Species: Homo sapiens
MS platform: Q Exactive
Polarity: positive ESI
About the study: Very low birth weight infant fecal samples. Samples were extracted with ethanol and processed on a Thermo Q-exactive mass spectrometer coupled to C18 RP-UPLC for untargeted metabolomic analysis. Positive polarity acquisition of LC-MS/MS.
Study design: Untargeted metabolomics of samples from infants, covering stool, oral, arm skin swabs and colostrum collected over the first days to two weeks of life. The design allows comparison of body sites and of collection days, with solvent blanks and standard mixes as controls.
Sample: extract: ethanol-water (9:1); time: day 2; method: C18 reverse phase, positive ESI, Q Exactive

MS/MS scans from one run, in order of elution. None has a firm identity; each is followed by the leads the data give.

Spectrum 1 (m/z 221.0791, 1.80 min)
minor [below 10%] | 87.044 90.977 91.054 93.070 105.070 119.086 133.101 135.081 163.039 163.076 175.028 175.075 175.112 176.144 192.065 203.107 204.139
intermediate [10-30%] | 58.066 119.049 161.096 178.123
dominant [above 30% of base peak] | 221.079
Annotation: Ion formula probably C10H14NaO4+.

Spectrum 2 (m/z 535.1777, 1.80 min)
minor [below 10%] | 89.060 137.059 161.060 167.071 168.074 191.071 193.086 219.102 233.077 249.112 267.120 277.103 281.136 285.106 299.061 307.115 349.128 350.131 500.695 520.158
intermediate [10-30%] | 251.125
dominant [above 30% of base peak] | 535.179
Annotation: Ion formula probably C24H32NaO12+. This scan alone may not settle the call.
Assigned peaks: 89.060 C4H9O2+; 137.059 C8H9O2+; 161.060 C10H9O2+; 167.071 C9H11O3+; 191.071 C11H11O3+; 193.086 C11H13O3+; 219.102 C13H15O3+; 249.112 C14H17O4+; 251.125 C12H20NaO4+; 267.120 C12H20NaO5+; 281.136 C13H22NaO5+; 299.061 C9H15O11+; 307.115 C14H20NaO6+; 520.158 C23H29NaO12+•; 535.179 precursor

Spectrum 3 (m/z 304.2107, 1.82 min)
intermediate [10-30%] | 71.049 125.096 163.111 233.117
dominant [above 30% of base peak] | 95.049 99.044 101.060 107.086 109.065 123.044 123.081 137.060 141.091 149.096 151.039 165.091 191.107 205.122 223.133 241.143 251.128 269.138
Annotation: Ion formula probably C15H30NO5+. This ion alone may not settle the call.
Assigned peaks: 71.049 C4H7O+; 95.049 C6H7O+; 99.044 C5H7O2+; 101.060 C5H9O2+; 107.086 C8H11+; 109.065 C7H9O+; 123.044 C7H7O2+; 123.081 C8H11O+; 125.096 C8H13O+; 137.060 C8H9O2+; 141.091 C8H13O2+; 149.096 C10H13O+; 151.039 C8H7O3+; 163.111 C11H15O+; 165.091 C10H13O2+; 191.107 C12H15O2+; 205.122 C13H17O2+ (C2H13NO3 lost); 223.133 C13H19O3+ (C2H11NO2 lost); 241.143 C13H21O4+ (C2H9NO lost)

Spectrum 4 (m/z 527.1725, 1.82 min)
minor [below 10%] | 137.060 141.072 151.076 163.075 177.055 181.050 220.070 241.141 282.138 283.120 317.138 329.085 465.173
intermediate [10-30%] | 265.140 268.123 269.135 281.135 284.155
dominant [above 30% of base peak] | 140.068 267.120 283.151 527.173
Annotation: Ion formula probably C22H32NaO13+.
Assigned peaks: 137.060 C8H9O2+; 151.076 C9H11O2+; 177.055 C10H9O3+; 241.141 C11H22NaO4+; 265.140 C13H22NaO4+; 267.120 C12H20NaO5+; 269.135 C12H22NaO5+; 283.120 C14H19O6+; 283.151 C13H24NaO5+; 465.173 C21H30NaO10+ (CH2O3 lost); 527.173 precursor

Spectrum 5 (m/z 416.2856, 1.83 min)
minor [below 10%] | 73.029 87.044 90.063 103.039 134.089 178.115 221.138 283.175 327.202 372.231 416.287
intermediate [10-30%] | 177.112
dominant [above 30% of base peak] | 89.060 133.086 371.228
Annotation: Ion C18H42NO9+, likely [M+NH4]+ of C18H38O9; structure open. Class: Organooxygen compounds.
Assigned peaks: 87.044 C4H7O2+; 89.060 C4H9O2+; 133.086 C6H13O3+; 177.112 C8H17O4+; 283.175 C12H27O7+; 371.228 C16H35O9+ (C2H7N lost); 416.287 precursor
Possible structures for C18H38O9 [M+NH4]+ (probability): 3,6,9,12,15,18,21,24-octaoxahexacosan-1-ol, CCOCCOCCOCCOCCOCCOCCOCCOCCO (0.41); other (0.59)

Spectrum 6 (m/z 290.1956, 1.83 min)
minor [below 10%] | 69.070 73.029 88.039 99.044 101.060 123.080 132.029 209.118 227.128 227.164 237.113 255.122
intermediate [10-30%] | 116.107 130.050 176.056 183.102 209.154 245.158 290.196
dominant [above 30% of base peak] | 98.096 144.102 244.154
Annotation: Ion formula probably C14H28NO5+. This scan alone may not settle the call.
Assigned peaks: 69.070 C5H9+; 73.029 C3H5O2+; 88.039 C3H6NO2+; 98.096 C6H12N+; 99.044 C5H7O2+; 101.060 C5H9O2+; 116.107 C6H14NO+; 123.080 C8H11O+; 130.050 C5H8NO3+; 132.029 C4H6NO4+; 144.102 C7H14NO2+; 176.056 C6H10NO5+; 209.118 C12H17O3+ (C2H11NO2 lost); 209.154 C13H21O2+ (CH7NO3 lost); 227.128 C12H19O4+ (C2H9NO lost); 227.164 C13H23O3+ (CH5NO2 lost); 244.154 C12H22NO4+ (C2H6O lost); 290.196 precursor

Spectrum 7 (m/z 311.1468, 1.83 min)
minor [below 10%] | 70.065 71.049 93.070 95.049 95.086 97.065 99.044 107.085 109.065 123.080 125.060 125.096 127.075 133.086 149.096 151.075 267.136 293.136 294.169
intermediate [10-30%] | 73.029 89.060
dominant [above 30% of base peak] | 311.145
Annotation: Losses from the precursor: H2O to 293.136. Low-mass fragments fit 107.085 C8H11+, 95.086 C7H11+, 93.070 C7H9+, 89.060 C4H9O2+, 73.029 C3H5O2+, 70.065 C4H8N+. Tentative formulas, best first: C11H23N2O8+ (score 0.13, explains 90%).

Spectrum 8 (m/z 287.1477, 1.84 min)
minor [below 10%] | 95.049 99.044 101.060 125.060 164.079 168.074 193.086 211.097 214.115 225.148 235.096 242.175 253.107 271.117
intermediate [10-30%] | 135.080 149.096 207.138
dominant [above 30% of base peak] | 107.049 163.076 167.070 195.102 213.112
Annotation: Ion C14H23O6+, likely [M+H]+ of C14H22O6; structure open.
Assigned peaks: 95.049 C6H7O+; 99.044 C5H7O2+; 101.060 C5H9O2+; 107.049 C7H7O+; 125.060 C7H9O2+; 135.080 C9H11O+; 149.096 C10H13O+; 167.070 C9H11O3+; 193.086 C11H13O3+ (C3H10O3 lost); 195.102 C11H15O3+ (C3H8O3 lost); 207.138 C13H19O2+ (CH4O4 lost); 211.097 C11H15O4+ (C3H8O2 lost); 213.112 C11H17O4+ (C3H6O2 lost); 225.148 C13H21O3+ (CH2O3 lost); 235.096 C13H15O4+ (CH8O2 lost); 253.107 C13H17O5+ (CH6O lost); 271.117 C13H19O6+ (CH4 lost)
Possible structures for C14H22O6 [M+H]+ (probability): COc1cc(CCCO)cc(OC)c1OC(CO)CO (0.14); other (0.86)

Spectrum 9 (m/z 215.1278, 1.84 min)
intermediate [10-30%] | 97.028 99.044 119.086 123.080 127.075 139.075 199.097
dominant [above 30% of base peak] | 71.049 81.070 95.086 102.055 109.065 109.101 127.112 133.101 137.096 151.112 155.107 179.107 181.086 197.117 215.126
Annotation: Losses from the precursor: H2O to 197.117, 2 H2O to 179.107, C2H4O2 to 155.107, CH2O2 + H2O to 151.112. Low-mass fragments fit 109.101 C8H13+, 95.086 C7H11+, 81.070 C6H9+.

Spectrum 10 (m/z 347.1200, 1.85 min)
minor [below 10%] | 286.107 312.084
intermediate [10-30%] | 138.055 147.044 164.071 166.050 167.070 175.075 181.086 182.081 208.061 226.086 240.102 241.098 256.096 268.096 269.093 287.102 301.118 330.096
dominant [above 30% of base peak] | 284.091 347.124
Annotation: Losses from the precursor: H2O + NH3 to 312.084.

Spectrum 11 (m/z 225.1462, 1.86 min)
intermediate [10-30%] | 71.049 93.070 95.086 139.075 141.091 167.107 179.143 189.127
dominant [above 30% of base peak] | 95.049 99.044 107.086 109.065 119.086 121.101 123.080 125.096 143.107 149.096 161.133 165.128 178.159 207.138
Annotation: Ion C13H21O3+, likely [M+H]+ of C13H20O3; structure open.
Assigned peaks: 71.049 C4H7O+; 93.070 C7H9+; 95.049 C6H7O+; 95.086 C7H11+; 99.044 C5H7O2+; 107.086 C8H11+; 109.065 C7H9O+; 119.086 C9H11+; 121.101 C9H13+; 123.080 C8H11O+; 125.096 C8H13O+; 139.075 C8H11O2+ (C5H10O lost); 141.091 C8H13O2+ (C5H8O lost); 143.107 C8H15O2+ (C5H6O lost); 149.096 C10H13O+ (C3H8O2 lost); 161.133 C12H17+ (CH2O2 + H2O lost); 165.128 C11H17O+ (C2H4O2 lost); 167.107 C10H15O2+ (C3H6O lost); 179.143 C12H19O+ (CH2O2 lost); 189.127 C13H17O+ (2 H2O lost); 207.138 C13H19O2+ (H2O lost)

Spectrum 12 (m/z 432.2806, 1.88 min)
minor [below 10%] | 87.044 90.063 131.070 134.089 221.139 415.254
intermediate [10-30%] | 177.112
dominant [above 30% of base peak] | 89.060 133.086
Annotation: Likely Nonaethylene glycol, OCCOCCOCCOCCOCCOCCOCCOCCOCCO (C18H38O10, [M+NH4]+). Class: Organooxygen compounds.
Assigned peaks: 87.044 C4H7O2+; 89.060 C4H9O2+ from *CCOCCO; 133.086 C6H13O3+ from *CCOCCOCCO; 177.112 C8H17O4+ from *CCOCCOCCOCCO; 415.254 C18H39O10+ (NH3 lost)
Possible structures for C18H38O10 [M+NH4]+ (probability): Nonaethylene glycol, OCCOCCOCCOCCOCCOCCOCCOCCOCCO (0.88); other (0.12)

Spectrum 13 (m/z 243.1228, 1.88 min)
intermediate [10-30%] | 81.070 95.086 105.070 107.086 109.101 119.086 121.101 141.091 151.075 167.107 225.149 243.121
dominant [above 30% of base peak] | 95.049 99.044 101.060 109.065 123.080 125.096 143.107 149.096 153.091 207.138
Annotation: Ion C12H19O5+, likely [M+H]+ of C12H18O5; structure open.
Assigned peaks: 81.070 C6H9+; 95.049 C6H7O+; 95.086 C7H11+; 99.044 C5H7O2+; 101.060 C5H9O2+; 105.070 C8H9+; 107.086 C8H11+; 109.065 C7H9O+; 109.101 C8H13+; 119.086 C9H11+; 121.101 C9H13+; 123.080 C8H11O+; 125.096 C8H13O+; 141.091 C8H13O2+; 143.107 C8H15O2+; 149.096 C10H13O+ (C2H6O4 lost); 151.075 C9H11O2+ (C3H8O3 lost); 153.091 C9H13O2+ (C3H6O3 lost); 167.107 C10H15O2+ (C2H4O3 lost); 243.121 precursor

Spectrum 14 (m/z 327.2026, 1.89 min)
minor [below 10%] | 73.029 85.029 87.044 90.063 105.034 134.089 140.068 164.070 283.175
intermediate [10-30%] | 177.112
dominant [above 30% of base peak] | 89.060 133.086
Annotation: Tentatively heptaethylene glycol, OCCOCCOCCOCCOCCOCCOCCO (C14H30O8, [M+H]+). Class: Organooxygen compounds.
Assigned peaks: 87.044 C4H7O2+; 89.060 C4H9O2+; 133.086 C6H13O3+; 177.112 C8H17O4+; 283.175 C12H27O7+ (C2H4O lost)
Possible structures for C14H30O8 [M+H]+ (probability): heptaethylene glycol, OCCOCCOCCOCCOCCOCCOCCO (0.57); other (0.43)

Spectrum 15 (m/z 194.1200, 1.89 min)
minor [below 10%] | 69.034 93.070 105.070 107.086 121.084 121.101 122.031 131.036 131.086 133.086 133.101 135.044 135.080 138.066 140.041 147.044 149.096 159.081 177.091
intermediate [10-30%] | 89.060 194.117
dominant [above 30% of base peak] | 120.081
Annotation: Low-mass fragments fit 89.060 C4H9O2+.
